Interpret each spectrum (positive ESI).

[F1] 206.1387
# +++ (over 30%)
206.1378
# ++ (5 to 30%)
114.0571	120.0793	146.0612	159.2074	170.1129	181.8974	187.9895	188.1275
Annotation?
Ion formula probably C9H20NO4+. Retention 28 s.

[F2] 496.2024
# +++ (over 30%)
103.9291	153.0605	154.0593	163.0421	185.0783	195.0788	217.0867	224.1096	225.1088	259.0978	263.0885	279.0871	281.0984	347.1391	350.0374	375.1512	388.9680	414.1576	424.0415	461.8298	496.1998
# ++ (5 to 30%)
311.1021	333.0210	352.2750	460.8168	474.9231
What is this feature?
Ion formula probably C20H34NO13+. A better scan would help confirm this. Some main peaks are unassigned, so the spectrum may be mixed. Retention 123 s.

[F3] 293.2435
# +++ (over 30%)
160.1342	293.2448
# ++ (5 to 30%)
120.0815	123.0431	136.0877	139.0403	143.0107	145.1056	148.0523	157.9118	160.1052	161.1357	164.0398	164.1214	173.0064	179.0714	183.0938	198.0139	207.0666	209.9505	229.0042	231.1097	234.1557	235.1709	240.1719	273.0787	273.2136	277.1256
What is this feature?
[M+H]+ of C14H32N2O4; best candidate, uncertain: Edetol, CC(O)CN(CCN(CC(C)O)CC(C)O)CC(C)O. Some main peaks are unassigned, so the spectrum may be mixed. Retention 84 s.

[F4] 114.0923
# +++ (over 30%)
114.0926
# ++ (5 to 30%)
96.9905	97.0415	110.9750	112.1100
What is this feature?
Ion formula probably C6H12NO+. Retention 69 s.

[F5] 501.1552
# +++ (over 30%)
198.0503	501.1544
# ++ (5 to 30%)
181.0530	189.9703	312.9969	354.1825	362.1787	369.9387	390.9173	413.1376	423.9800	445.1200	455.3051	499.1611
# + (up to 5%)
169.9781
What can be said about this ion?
Ion formula probably C20H30NaO13+. This ion alone may not settle the call. Some main peaks are unassigned, so the spectrum may be mixed. Retention 116 s.

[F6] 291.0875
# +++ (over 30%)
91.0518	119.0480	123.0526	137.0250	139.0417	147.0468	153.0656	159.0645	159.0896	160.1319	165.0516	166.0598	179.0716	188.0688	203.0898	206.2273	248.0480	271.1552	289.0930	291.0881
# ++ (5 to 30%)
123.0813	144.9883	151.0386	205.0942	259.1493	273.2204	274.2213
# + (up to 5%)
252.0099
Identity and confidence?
Ion formula probably C15H15O6+. Some main peaks are unassigned, so the spectrum may be mixed. Retention 112 s.

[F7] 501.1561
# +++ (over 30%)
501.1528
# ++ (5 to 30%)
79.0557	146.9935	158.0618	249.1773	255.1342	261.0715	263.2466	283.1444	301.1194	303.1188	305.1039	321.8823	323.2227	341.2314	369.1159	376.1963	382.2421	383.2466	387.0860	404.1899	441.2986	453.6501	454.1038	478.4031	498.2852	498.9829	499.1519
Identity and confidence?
Ion formula probably C20H30NaO13+. This ion alone may not settle the call. Retention 119 s.

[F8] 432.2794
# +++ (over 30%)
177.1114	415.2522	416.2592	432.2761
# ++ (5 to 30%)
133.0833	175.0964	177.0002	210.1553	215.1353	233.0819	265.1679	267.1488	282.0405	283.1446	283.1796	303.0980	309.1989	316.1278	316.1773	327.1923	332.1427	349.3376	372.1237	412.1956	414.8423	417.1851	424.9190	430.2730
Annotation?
Ion formula C18H42NO10+; adduct and structure open. A better scan would help confirm this. Some main peaks are unassigned, so the spectrum may be mixed. Retention 156 s.

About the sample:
Organism: Homo sapiens
Instrument: maXis
Clinical group: healthy
Method: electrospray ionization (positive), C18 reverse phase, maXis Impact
Extract: ethanol-water (1:1)
Material: skin swab
Study: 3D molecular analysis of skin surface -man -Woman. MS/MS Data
